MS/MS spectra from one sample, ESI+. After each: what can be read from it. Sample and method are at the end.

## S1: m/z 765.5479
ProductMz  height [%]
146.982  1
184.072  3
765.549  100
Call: Tentatively the lipid SM 38:6;O3 (C43H77N2O7P, [M+H]+). This scan alone may not settle the call. Eluted at 8.5 min.
Assigned peaks: 765.549: precursor | 184.072: C5H15NO4P+

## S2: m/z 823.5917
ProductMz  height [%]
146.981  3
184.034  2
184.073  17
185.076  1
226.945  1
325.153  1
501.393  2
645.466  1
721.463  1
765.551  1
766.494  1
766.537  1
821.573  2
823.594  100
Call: Ion formula probably C46H84N2O8P+. Class: Glycerophospholipids. Eluted at 8.6 min.
Assigned peaks: 823.594: precursor | 766.537: C43H77NO8P+ (C3H7N lost) | 765.551: C43H78N2O7P+ (C3H6O lost) | 184.073: C5H15NO4P+

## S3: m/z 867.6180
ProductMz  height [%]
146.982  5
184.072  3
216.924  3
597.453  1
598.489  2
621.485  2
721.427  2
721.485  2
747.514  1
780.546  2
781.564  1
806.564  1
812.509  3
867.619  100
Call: Ion formula probably C48H88N2O9P+. This scan alone may not settle the call. Eluted at 8.6 min.

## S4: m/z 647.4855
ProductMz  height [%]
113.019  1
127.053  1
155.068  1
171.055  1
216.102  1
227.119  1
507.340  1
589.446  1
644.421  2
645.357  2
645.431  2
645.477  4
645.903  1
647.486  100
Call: Ion formula probably C37H68NaO7+. This scan alone may not settle the call. Eluted at 8.6 min.

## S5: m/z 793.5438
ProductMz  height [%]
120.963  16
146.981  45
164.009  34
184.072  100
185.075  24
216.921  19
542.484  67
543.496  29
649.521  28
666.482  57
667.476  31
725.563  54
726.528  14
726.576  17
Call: Ion formula probably C44H78N2O8P+. Eluted at 9.0 min.
Assigned peaks: 667.476: C37H68N2O6P+ | 666.482: C38H69NO6P+ | 184.072: C5H15NO4P+ | 164.009: C4H7NO4P+

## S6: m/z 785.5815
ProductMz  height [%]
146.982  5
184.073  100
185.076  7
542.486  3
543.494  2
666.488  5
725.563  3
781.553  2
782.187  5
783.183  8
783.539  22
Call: Ion formula probably C43H82N2O8P+. This ion alone may not settle the call. Eluted at 9.0 min.
Assigned peaks: 184.073: C5H15NO4P+

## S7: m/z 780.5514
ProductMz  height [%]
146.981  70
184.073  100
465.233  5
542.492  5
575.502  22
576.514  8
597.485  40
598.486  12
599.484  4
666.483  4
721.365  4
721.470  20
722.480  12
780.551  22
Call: Ion formula probably C42H80NNaO8P+. Class: Glycerophospholipids. Eluted at 9.1 min.
Assigned peaks: 780.551: precursor | 722.480: C39H72NaO8P+• | 721.470: C39H71NaO8P+ (C3H9N lost) | 465.233: C23H39NaO6P+ | 146.981: C2H5NaO4P+

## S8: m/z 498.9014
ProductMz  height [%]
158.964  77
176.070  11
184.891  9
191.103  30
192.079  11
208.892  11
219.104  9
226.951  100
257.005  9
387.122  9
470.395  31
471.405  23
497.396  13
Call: Reads as inorganic or metal-containing ion. This scan alone may not settle the call. Eluted at 9.2 min.

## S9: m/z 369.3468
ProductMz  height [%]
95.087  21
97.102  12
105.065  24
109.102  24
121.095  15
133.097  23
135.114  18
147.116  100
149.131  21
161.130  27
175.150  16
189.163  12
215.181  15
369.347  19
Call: Fragments with one fitting formula: 147.116 C11H15+, 109.102 C8H13+, 97.102 C7H13+. Tentative formulas, best first: C22H45N2O2+ (62% of fragment height). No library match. Eluted at 9.2 min.

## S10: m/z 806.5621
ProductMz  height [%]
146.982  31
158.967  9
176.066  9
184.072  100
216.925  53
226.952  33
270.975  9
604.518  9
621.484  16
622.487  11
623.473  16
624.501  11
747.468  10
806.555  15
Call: C46H81NO8P+; most likely C46H80NO8P as [M+H]+. No structure assigned. Class: Glycerophospholipids. Eluted at 9.6 min.
Assigned peaks: 184.072: C5H15NO4P+

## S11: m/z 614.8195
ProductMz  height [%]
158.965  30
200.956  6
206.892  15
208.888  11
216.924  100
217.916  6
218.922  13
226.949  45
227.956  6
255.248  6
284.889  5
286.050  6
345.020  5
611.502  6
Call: Reads as inorganic or metal-containing ion. Eluted at 9.7 min.

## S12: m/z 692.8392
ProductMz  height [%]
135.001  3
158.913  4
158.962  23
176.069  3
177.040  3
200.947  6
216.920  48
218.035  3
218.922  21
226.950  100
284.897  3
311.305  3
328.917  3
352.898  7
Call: Reads as inorganic or metal-containing ion. Eluted at 9.8 min.

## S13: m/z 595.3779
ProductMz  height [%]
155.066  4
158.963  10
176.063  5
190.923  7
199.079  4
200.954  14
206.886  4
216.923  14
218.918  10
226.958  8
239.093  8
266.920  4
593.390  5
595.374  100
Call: Reads as siloxane background ion. This scan alone may not settle the call. Eluted at 9.8 min.

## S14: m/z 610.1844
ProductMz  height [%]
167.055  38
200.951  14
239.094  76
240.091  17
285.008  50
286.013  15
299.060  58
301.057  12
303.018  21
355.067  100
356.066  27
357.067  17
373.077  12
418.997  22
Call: Reads as siloxane background ion. This scan alone may not settle the call. Eluted at 9.8 min.

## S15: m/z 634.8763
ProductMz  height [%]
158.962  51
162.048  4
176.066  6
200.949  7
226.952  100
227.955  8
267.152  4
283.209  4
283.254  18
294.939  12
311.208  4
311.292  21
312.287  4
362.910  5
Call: Reads as inorganic or metal-containing ion. Eluted at 10.0 min.

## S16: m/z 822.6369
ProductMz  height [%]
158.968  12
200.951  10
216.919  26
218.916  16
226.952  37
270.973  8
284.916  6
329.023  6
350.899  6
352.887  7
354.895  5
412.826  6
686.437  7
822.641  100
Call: Ion formula probably C46H89NNaO9+. This ion alone may not settle the call. Eluted at 10.1 min.

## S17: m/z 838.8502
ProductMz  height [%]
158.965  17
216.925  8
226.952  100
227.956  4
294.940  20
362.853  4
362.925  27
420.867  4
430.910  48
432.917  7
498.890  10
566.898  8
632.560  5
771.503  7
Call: Likely salt cluster ion: C12H8O20F6Na11+. Eluted at 10.2 min.

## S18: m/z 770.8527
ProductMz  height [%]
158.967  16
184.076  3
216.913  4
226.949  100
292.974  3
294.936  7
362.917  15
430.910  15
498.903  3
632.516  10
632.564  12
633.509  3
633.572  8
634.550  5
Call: Likely salt cluster ion: C11H7O18F6Na10+. This scan alone may not settle the call. Eluted at 10.2 min.

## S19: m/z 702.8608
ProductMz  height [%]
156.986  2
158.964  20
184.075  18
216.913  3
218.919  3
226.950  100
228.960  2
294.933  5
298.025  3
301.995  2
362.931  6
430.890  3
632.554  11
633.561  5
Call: Likely salt cluster ion: C10O10F15Na6+. Eluted at 10.2 min.

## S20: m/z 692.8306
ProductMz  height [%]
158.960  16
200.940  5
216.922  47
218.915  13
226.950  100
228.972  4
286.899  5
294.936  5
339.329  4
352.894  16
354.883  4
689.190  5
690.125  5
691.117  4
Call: Reads as inorganic or metal-containing ion. Eluted at 10.3 min.

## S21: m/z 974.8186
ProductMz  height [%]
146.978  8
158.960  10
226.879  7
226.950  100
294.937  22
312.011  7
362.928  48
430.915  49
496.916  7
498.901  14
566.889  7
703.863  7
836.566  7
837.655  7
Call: Ion formula probably C63H108NO6+. This scan alone may not settle the call. Much of the strong signal is not assigned to this ion. Eluted at 10.7 min.

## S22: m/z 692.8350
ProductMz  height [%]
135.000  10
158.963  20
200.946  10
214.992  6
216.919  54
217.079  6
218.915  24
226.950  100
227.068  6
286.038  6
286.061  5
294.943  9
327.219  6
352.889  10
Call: Reads as inorganic or metal-containing ion. Eluted at 10.8 min.

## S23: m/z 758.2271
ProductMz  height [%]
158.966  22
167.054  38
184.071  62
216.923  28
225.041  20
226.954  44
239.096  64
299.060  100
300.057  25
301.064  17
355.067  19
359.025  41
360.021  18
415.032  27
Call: Reads as siloxane background ion. Eluted at 11.1 min.

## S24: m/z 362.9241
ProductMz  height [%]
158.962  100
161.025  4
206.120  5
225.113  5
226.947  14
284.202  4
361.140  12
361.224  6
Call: Likely salt cluster ion: C5HO6F6Na4+. Eluted at 11.2 min.

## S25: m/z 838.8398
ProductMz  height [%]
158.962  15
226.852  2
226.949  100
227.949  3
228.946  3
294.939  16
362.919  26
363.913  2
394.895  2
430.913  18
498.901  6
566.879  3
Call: Likely salt cluster ion: C12H8O20F6Na11+. Eluted at 11.3 min.

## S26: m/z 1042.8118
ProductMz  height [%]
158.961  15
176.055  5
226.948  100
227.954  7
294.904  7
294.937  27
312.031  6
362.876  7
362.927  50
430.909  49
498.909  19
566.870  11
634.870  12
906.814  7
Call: Likely salt cluster ion: C15H11O26F6Na14+. Eluted at 11.3 min.

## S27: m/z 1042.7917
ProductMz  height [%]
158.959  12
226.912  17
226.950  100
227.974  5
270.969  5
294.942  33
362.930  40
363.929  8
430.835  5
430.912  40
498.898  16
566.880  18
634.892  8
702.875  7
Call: Likely salt cluster ion: C15H13O28F3Na15+. Eluted at 11.3 min.

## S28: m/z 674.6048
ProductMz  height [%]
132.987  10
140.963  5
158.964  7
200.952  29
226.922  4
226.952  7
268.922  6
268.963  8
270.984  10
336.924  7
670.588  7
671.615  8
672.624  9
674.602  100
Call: Reads as inorganic or metal-containing ion. This scan alone may not settle the call. Eluted at 11.4 min.

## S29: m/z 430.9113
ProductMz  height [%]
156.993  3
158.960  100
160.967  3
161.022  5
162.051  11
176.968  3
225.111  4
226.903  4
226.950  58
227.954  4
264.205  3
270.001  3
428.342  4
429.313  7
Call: Likely salt cluster ion: C6O6F9Na4+. Eluted at 11.5 min.

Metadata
Source given for the study: animalia
Instrument: maXis
Preparation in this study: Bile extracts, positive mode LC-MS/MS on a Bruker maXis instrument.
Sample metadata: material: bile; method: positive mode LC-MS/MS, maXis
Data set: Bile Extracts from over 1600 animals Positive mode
Keywords: Bile Acids, Animals, Bile Salts
MassIVE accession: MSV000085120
